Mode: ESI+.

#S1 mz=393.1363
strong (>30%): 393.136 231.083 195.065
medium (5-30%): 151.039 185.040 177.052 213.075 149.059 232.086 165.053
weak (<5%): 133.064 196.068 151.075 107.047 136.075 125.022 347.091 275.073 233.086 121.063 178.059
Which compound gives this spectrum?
Ion C14H26NaO11+, likely [M+Na]+ of C14H26O11; structure open. Likely class: Organooxygen compounds. A better scan would help confirm this. It comes off at 21 s.
Peak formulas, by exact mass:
- 393.136: C14H26NaO11+ precursor
- 231.083: C8H16NaO6+
- 213.075: C10H13O5+
- 195.065: C10H11O4+
- 165.053: C9H9O3+
- 151.039: C8H7O3+
- 149.059: C9H9O2+
- 133.064: C9H9O+
Possible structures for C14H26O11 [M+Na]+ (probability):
- CCOC1OC(CO)C(O)C(O)C1OC1OC(CO)C(O)C(O)C1O: 13%
- CCOC1(COC2(CO)OC(CO)C(O)C2O)OC(CO)C(O)C1O: 7%
- something else: 80%

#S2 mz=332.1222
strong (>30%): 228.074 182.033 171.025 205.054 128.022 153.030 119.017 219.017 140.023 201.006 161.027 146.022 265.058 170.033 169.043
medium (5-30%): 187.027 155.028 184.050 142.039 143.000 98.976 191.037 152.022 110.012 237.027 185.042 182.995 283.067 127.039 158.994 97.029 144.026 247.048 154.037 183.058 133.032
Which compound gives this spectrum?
Low-mass fragments fit 127.039 C6H7O3+, 97.029 C5H5O2+. It comes off at 22 s.

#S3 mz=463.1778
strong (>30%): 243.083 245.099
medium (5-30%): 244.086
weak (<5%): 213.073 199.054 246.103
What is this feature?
Tentative composition C19H28N4NaO8+. Another ion of the same compound would help confirm this. It comes off at 29 s.

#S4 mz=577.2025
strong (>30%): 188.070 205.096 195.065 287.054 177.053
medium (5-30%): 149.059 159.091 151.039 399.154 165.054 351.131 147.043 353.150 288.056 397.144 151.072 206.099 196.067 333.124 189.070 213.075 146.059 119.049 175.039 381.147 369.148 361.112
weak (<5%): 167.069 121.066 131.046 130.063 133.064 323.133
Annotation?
Tentative formulas, best first: C27H33N2O12+ (94% of fragment height). It comes off at 215 s.

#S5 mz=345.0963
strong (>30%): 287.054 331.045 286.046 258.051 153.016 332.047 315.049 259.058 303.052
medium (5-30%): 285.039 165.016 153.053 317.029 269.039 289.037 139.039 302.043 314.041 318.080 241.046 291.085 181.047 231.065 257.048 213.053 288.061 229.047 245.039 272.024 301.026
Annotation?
Ion C18H17O7+, likely [M+H]+ of C18H16O7; structure open. Likely class: Flavonoids. It comes off at 299 s.
Peak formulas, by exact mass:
- 315.049: C16H11O7+
- 302.043: C15H10O7+•
- 291.085: C15H15O6+
- 288.061: C15H12O6+•
- 287.054: C15H11O6+
- 286.046: C15H10O6+•
- 285.039: C15H9O6+
- 259.058: C14H11O5+
- 258.051: C14H10O5+•
- 231.065: C13H11O4+
- 229.047: C13H9O4+
- 213.053: C13H9O3+
- 181.047: C9H9O4+
- 165.016: C8H5O4+
- 153.053: C8H9O3+
- 139.039: C7H7O3+
Possible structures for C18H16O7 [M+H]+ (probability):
- COc1ccc(-c2oc3cc(O)cc(O)c3c(=O)c2OC)cc1OC: 10%
- COc1cc(-c2oc3cc(O)cc(O)c3c(=O)c2C)cc(OC)c1O: 4%
- something else: 86%

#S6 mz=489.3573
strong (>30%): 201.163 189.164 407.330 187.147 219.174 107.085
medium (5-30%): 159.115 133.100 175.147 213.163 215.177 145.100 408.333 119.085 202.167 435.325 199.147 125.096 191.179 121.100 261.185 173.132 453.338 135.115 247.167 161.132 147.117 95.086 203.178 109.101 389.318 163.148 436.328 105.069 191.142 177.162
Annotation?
Likely euscaphic acid, CC1CCC2(C(=O)O)CCC3(C)C(=CCC4C5(C)CC(O)C(O)C(C)(C)C5CCC43C)C2C1(C)O or a close isomer (C30H48O5, [M+H]+). Likely class: Prenol lipids. It comes off at 381 s.
Peak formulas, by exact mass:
- 435.325: C30H43O2+
- 407.330: C29H43O+
- 389.318: C29H41+
- 261.185: C17H25O2+
- 247.167: C16H23O2+
- 219.174: C15H23O+
- 215.177: C16H23+
- 213.163: C16H21+
- 203.178: C15H23+
- 201.163: C15H21+
- 199.147: C15H19+
- 191.179: C14H23+
- 191.142: C13H19O+
- 189.164: C14H21+
- 187.147: C14H19+
- 177.162: C13H21+
- 175.147: C13H19+
- 173.132: C13H17+
- 163.148: C12H19+
- 161.132: C12H17+
- 159.115: C12H15+
- 147.117: C11H15+
- 145.100: C11H13+
- 133.100: C10H13+
- 125.096: C8H13O+
- 121.100: C9H13+
- 119.085: C9H11+
- 109.101: C8H13+
- 107.085: C8H11+
- 105.069: C8H9+
- 95.086: C7H11+
Possible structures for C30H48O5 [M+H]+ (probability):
- euscaphic acid, CC1CCC2(C(=O)O)CCC3(C)C(=CCC4C5(C)CC(O)C(O)C(C)(C)C5CCC43C)C2C1(C)O: 41%
- arjunic acid, CC1(C)CCC2(C(=O)O)CCC3(C)C(=CCC4C5(C)CC(O)C(O)C(C)(C)C5CCC43C)C2C1O: 7%
- CC(C(=O)O)C1(O)CCC2C3=CCC4C5(C)CC(O)C(O)C(C)(C)C5CCC4(C)C3(C)CCC21C: 4%
- CC1(C)CCC2(C(=O)O)CCC3(C)C(=CCC4C5(C)CC(O)C(O)C(C)(C)C5CCC43C)C2(O)C1: 4%
- something else: 44%

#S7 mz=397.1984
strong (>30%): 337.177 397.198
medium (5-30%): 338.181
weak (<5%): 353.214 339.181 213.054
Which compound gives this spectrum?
Tentative composition C22H30NaO5+. It comes off at 384 s.
Peak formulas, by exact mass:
- 397.198: C22H30NaO5+ precursor
- 337.177: C20H26NaO3+

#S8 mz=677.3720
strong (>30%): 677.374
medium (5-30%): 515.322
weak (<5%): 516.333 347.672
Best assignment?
Tentative composition C31H58NaO14+. It comes off at 415 s.
Peak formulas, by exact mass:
- 677.374: C31H58NaO14+ precursor
- 515.322: C27H47O9+

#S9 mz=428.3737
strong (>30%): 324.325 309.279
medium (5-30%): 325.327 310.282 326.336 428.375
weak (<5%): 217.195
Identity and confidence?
Tentative formulas, best first: C25H50NO4+ (64% of fragment height). If C25H50NO4+: assigned ions: 324.325 C21H42NO+, 309.279 C20H37O2+. It comes off at 456 s.

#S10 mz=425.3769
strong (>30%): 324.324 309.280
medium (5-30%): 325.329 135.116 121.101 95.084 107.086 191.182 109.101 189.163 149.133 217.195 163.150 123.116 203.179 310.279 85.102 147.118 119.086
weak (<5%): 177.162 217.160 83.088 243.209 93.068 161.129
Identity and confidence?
Composition C30H49O+; not identified further. Much of the strong signal is not assigned to this ion. It comes off at 458 s.

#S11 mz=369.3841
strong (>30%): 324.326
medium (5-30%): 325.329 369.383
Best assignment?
Likely Stearamidopropyl dimethylamine, CCCCCCCCCCCCCCCCCC(=O)NCCCN(C)C or a close isomer (C23H48N2O, [M+H]+). Likely class: Fatty Acyls. It comes off at 473 s.
Peak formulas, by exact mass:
- 369.383: C23H49N2O+ precursor
- 324.326: C21H42NO+
Possible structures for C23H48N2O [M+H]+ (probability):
- Stearamidopropyl dimethylamine, CCCCCCCCCCCCCCCCCC(=O)NCCCN(C)C: 80%
- something else: 20%

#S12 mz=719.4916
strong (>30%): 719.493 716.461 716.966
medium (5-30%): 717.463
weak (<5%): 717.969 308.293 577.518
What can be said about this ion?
Tentative composition C36H72NaO12+. It comes off at 529 s.

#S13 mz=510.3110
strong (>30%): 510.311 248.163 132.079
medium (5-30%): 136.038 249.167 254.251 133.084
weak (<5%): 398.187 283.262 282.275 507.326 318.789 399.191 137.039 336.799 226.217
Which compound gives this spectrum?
Likely Cyasorb, CCCCCCCCOc1ccc(-c2nc(-c3ccc(C)cc3C)nc(-c3ccc(C)cc3C)n2)c(O)c1 (C33H39N3O2, [M+H]+). It comes off at 674 s.
Peak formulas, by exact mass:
- 510.311: C33H40N3O2+ precursor
- 398.187: C25H24N3O2+
- 248.163: C15H22NO2+
- 136.038: C7H6NO2+
- 132.079: C9H10N+
Possible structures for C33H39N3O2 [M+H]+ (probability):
- Cyasorb, CCCCCCCCOc1ccc(-c2nc(-c3ccc(C)cc3C)nc(-c3ccc(C)cc3C)n2)c(O)c1: 80%
- CCCCC(CC)COc1ccc(-c2nc(-c3ccc(C)cc3C)nc(-c3ccc(C)cc3C)n2)c(O)c1: 3%
- something else: 17%

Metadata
Source given for the study: food metagenome
Acquired on: maXis
Sample: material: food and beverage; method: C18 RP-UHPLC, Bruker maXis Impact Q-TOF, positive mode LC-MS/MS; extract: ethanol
Data set: Global Foodomics dataset 3500
Tags: food
